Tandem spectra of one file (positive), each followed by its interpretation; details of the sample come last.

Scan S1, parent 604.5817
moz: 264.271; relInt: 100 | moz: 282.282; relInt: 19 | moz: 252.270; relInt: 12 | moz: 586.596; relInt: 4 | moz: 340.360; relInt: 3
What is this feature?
Candidate ion formulas, none certain: C41H75NNa+, score 0.49; C38H74N3O2+, score 0.23. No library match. Elutes at 1376 s.

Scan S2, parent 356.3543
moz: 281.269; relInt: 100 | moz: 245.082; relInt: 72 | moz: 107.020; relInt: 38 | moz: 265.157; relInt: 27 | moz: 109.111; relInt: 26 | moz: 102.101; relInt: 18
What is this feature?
Ion formula C22H46NO2+; adduct and structure open. Some main peaks are unassigned, so the spectrum may be mixed. Elutes at 1378 s.

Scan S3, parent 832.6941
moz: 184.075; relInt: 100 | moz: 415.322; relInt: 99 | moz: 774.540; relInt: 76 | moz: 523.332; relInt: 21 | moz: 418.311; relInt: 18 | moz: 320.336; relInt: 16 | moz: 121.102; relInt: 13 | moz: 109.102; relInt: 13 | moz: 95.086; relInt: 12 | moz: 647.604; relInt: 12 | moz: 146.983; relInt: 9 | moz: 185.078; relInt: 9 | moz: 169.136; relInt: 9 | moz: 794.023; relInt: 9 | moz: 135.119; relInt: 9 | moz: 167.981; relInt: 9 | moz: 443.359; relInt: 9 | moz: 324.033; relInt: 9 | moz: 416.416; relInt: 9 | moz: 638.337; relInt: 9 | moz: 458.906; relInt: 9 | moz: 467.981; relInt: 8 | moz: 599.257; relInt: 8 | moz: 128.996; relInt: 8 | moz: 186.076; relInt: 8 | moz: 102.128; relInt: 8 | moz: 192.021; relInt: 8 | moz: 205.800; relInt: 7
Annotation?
By mass alone: 121.102 C9H13+, 109.102 C8H13+, 102.128 C6H16N+, 95.086 C7H11+. Formula: undetermined. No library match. Elutes at 1386 s.

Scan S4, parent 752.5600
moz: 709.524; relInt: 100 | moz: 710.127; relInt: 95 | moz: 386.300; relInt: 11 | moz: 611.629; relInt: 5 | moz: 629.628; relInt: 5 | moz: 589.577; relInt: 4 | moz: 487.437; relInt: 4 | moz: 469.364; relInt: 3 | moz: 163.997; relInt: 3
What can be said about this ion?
Ion formula probably C41H80NNaO7P+. A better scan would help confirm this. Some main peaks are unassigned, so the spectrum may be mixed. Elutes at 1387 s.

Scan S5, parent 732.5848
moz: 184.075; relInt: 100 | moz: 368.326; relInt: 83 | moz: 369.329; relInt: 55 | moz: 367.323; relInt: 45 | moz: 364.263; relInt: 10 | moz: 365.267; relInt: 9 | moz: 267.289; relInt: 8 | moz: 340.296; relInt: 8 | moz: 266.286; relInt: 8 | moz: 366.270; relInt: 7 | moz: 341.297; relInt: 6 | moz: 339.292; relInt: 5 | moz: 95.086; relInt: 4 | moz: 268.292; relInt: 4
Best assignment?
Ion formula probably C41H81NO7P+. The selected precursor is its M+2 isotope peak. (p = 0.81). Elutes at 1387 s.

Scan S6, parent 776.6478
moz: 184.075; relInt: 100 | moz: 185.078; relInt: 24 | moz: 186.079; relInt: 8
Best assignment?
Probably PC O-36:1, C44H88NO7P, as [M+H]+. The selected precursor is its M+2 isotope peak. (p = 0.78). Elutes at 1390 s.

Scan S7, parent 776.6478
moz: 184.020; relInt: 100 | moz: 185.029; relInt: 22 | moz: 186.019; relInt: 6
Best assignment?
Ion formula probably C44H89NO7P+. The selected precursor is its M+2 isotope peak. Elutes at 1391 s.

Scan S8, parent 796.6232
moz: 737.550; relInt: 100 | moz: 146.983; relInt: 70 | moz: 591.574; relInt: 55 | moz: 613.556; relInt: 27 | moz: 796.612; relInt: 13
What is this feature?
Ion formula probably C44H88NNaO7P+. (p = 0.80). Elutes at 1391 s.
Fragment ions: 737.550 C41H79NaO7P+ (loss of C3H9N) | 613.556 C39H74NaO3+ (loss of C5H14NO4P) | 591.574 C39H75O3+ | 146.983 C2H5NaO4P+

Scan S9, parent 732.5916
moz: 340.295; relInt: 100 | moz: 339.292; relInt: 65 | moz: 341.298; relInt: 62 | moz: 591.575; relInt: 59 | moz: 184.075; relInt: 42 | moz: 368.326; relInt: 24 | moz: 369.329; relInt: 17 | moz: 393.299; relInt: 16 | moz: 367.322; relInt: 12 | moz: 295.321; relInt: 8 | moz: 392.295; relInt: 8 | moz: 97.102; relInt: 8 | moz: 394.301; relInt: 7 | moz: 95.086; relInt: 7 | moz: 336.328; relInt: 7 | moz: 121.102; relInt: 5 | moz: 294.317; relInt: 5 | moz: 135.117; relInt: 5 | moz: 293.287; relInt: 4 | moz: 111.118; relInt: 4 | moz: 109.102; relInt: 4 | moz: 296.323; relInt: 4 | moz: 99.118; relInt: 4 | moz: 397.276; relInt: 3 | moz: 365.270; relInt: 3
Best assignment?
Ion formula probably C41H83NO7P+. (p = 0.81). Elutes at 1396 s.
Fragment ions: 591.575 C39H75O3+ (loss of C2H8NO4P) | 392.295 C20H43NO4P+ | 367.322 C23H43O3+ | 339.292 C21H39O3+ | 336.328 C22H42NO+ | 294.317 C20H40N+ | 184.075 C5H15NO4P+ | 135.117 C10H15+ | 121.102 C9H13+ | 111.118 C8H15+ | 109.102 C8H13+ | 97.102 C7H13+ | 95.086 C7H11+

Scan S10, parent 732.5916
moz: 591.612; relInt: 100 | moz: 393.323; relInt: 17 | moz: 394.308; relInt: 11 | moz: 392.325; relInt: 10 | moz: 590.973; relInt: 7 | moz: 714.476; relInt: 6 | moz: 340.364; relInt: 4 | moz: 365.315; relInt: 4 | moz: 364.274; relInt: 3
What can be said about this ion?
Ion formula probably C41H83NO7P+. A better scan would help confirm this. (p = 0.79). Elutes at 1396 s.
Fragment ions: 591.612 C40H79O2+ (loss of CH4NO5P)

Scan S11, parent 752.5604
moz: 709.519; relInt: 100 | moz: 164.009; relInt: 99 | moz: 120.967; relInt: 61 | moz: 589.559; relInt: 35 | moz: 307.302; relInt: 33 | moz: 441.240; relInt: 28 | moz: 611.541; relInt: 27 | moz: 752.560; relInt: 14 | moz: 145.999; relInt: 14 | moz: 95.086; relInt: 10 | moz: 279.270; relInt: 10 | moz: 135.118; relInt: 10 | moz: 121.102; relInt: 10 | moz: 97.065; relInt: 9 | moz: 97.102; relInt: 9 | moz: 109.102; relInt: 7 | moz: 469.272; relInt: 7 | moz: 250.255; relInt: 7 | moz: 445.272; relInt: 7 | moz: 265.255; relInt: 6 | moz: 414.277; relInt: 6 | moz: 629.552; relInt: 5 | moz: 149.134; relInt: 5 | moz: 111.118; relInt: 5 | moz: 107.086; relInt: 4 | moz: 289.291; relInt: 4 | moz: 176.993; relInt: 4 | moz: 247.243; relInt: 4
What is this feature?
Likely formula C41H80NO7P ([M+Na]+, ion C41H80NNaO7P+). Likely class: Glycerophospholipids. A better scan would help confirm this. (p = 0.79). Elutes at 1397 s.
Fragment ions: 752.560 C41H80NNaO7P+ (precursor) | 709.519 C39H75NaO7P+ (loss of C2H5N) | 629.552 C39H74NaO4+ (loss of C2H6NO3P) | 611.541 C39H72NaO3+ (loss of C2H8NO4P) | 589.559 C39H73O3+ (loss of C2H7NNaO4P) | 469.272 C23H43NaO6P+ | 445.272 C21H43NaO6P+ | 441.240 C21H39NaO6P+ | 414.277 C20H42NNaO4P+ | 307.302 C21H39O+ | 289.291 C21H37+ | 279.270 C19H35O+ | 265.255 C18H33O+ | 250.255 C17H32N+ | 164.009 C2H8NNaO4P+ | 149.134 C11H17+ | 145.999 C2H6NNaO3P+ | 135.118 C10H15+ | 121.102 C9H13+ | 111.118 C8H15+ | 109.102 C8H13+ | 107.086 C8H11+ | 97.102 C7H13+ | 97.065 C6H9O+ | 95.086 C7H11+

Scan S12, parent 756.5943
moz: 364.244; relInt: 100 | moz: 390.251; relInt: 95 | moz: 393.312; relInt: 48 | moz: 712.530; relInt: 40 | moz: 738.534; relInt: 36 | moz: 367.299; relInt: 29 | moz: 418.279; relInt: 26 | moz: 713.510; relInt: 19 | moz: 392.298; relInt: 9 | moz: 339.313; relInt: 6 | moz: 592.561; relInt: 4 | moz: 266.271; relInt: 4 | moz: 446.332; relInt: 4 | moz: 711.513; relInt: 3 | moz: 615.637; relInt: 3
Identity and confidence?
Ion formula probably C43H83NO7P+. A better scan would help confirm this. Elutes at 1397 s.

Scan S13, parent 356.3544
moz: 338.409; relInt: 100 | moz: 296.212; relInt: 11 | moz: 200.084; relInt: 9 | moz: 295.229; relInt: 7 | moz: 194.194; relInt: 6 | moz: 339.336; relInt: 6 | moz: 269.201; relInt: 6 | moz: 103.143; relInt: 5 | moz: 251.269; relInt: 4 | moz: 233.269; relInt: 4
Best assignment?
Ion formula probably C22H46NO2+. Some main peaks are unassigned, so the spectrum may be mixed. Elutes at 1399 s.

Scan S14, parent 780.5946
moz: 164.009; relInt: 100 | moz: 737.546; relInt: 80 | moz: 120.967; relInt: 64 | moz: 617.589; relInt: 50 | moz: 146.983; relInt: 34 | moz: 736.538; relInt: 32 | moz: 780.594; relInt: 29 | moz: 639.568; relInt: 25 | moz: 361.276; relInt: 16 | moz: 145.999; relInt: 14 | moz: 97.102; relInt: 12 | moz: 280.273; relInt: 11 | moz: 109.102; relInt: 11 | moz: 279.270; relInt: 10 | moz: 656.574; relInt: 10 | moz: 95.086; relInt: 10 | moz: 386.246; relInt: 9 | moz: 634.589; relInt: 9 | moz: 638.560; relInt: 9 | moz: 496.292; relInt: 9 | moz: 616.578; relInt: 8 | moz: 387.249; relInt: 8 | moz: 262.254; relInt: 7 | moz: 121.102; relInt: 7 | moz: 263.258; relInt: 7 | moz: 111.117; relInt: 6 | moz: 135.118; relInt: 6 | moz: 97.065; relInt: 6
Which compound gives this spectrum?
Ion formula probably C45H83NO7P+. A better scan would help confirm this. Elutes at 1399 s.

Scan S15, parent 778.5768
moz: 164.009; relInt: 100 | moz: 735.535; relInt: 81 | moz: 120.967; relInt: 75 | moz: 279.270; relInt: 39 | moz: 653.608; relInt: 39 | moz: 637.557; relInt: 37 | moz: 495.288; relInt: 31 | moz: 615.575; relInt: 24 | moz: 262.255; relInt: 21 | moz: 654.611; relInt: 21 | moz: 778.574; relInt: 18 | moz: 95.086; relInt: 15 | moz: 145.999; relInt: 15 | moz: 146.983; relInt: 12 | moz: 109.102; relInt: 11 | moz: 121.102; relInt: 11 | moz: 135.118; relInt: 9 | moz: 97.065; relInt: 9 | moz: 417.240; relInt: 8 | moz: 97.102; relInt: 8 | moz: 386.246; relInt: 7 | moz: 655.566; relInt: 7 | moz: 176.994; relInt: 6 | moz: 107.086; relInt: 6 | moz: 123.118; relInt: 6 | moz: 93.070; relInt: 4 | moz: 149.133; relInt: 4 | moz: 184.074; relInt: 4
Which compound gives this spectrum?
Likely formula C43H82NO7P ([M+Na]+, ion C43H82NNaO7P+). (p = 0.78). Elutes at 1401 s.
Fragment ions: 778.574 C43H82NNaO7P+ (precursor) | 735.535 C41H77NaO7P+ (loss of C2H5N) | 655.566 C41H76NaO4+ (loss of C2H6NO3P) | 615.575 C41H75O3+ (loss of C2H7NNaO4P) | 495.288 C25H45NaO6P+ | 417.240 C19H39NaO6P+ | 386.246 C18H38NNaO4P+ | 279.270 C19H35O+ | 262.255 C18H32N+ | 176.994 C3H7NaO5P+ | 164.009 C2H8NNaO4P+ | 149.133 C11H17+ | 146.983 C2H5NaO4P+ | 145.999 C2H6NNaO3P+ | 135.118 C10H15+ | 123.118 C9H15+ | 121.102 C9H13+ | 109.102 C8H13+ | 107.086 C8H11+ | 97.102 C7H13+ | 97.065 C6H9O+ | 95.086 C7H11+ | 93.070 C7H9+

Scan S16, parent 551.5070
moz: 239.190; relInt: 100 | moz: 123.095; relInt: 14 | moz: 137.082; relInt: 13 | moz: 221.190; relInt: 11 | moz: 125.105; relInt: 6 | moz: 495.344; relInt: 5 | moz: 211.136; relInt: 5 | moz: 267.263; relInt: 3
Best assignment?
Ion formula C35H67O4+; adduct and structure open. A better scan would help confirm this. Some main peaks are unassigned, so the spectrum may be mixed. Elutes at 1403 s.

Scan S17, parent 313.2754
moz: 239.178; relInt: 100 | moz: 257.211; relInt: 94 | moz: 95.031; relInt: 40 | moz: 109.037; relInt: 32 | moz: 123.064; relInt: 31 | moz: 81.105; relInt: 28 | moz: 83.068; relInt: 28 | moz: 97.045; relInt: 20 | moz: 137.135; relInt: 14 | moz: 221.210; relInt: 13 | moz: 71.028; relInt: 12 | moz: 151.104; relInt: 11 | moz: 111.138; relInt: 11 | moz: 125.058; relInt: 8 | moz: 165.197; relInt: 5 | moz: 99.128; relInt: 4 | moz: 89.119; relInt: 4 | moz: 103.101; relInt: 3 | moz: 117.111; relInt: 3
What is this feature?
Ion formula probably C19H37O3+. Some main peaks are unassigned, so the spectrum may be mixed. Elutes at 1404 s.

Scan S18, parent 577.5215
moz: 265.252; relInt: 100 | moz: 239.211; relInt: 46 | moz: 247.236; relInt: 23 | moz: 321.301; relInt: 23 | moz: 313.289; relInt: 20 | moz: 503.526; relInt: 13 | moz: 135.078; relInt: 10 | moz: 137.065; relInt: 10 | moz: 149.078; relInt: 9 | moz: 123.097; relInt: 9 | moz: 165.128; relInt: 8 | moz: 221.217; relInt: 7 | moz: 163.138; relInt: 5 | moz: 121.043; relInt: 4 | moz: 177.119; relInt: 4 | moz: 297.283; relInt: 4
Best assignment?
Ion formula probably C37H69O4+. A better scan would help confirm this. Elutes at 1406 s.

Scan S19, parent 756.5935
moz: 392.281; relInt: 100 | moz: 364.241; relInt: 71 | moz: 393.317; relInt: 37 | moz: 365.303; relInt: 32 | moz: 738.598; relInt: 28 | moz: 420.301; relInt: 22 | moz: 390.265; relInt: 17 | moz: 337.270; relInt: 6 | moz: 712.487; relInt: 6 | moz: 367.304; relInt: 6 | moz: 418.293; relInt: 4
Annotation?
Ion formula probably C43H83NO7P+. (p = 0.77). Elutes at 1406 s.
Fragment ions: 393.317 C28H41O+ | 392.281 C23H38NO4+

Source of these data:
Organism: Homo sapiens
Instrument: LTQ Orbitrap Velos
Preparation in this study: Bligh-Dyer chloroform/methanol/water extraction with internal standards; reverse-phase CSH C18 LC-MS/MS on Velos Orbitrap, positive mode, 34 min gradient.
Sample: time: 48 h; treatment: viral protein NSP4 plasmid; material: cells; strain: HEK293T
Dataset: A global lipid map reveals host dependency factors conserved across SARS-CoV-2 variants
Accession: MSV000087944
